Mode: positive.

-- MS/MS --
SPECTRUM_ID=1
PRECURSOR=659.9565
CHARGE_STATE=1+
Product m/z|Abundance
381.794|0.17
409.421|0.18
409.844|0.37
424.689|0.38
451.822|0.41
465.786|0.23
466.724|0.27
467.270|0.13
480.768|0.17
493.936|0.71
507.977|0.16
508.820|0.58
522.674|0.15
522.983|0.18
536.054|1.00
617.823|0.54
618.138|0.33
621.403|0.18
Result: Likely inorganic or metal-containing ion. Retention time: 29.1 min.

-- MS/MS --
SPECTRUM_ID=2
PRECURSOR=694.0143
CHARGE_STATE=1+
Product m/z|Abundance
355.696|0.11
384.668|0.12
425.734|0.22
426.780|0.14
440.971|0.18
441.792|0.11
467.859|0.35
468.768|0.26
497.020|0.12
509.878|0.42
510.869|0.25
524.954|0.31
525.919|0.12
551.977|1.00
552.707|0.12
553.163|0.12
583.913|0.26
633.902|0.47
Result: Likely inorganic or metal-containing ion. Retention time: 29.1 min.

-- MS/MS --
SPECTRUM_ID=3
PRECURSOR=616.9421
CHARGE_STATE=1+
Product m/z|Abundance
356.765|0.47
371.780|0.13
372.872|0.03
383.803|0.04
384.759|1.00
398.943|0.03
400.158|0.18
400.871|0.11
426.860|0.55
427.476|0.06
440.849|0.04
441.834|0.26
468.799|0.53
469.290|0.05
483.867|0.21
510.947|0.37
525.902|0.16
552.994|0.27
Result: Likely inorganic or metal-containing ion. Retention time: 29.1 min.

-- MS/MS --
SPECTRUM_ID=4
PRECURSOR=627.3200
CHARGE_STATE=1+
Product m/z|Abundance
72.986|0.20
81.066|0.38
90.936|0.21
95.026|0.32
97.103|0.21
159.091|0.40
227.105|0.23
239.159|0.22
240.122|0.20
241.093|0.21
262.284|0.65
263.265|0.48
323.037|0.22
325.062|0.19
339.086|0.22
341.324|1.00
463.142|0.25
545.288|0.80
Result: No confident match or formula. Retention time: 29.1 min.

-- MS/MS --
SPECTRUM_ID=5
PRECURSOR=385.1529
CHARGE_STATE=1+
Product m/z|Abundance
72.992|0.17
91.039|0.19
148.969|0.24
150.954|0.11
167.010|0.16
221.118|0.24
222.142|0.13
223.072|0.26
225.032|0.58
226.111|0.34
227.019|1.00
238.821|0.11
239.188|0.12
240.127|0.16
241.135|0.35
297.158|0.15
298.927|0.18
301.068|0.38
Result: No confident match or formula. Retention time: 29.1 min.

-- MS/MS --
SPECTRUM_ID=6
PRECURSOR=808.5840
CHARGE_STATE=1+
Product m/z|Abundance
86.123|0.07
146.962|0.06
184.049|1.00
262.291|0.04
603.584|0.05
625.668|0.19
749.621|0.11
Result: Best ion formula, uncertain: C46H83NO8P+. Retention time: 29.1 min.

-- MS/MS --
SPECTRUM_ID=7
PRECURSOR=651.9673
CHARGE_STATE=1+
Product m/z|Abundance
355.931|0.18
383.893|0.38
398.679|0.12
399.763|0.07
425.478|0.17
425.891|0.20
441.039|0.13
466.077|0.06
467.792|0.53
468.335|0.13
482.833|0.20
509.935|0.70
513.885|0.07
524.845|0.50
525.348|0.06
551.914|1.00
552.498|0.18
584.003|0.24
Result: Likely inorganic or metal-containing ion. Retention time: 29.1 min.

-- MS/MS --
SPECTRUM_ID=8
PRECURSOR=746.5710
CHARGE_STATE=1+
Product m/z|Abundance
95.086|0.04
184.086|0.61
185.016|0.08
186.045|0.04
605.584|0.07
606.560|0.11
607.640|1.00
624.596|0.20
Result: Best ion formula, uncertain: C41H81NO8P+. A better scan would help confirm this. Much of the strong signal is not assigned to this ion. Retention time: 29.1 min.

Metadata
Source: Homo sapiens
Instrument: Orbitrap Eclipse
Material: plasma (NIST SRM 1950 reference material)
Method: MS/MS in quadrupole linear ion trap
Dataset: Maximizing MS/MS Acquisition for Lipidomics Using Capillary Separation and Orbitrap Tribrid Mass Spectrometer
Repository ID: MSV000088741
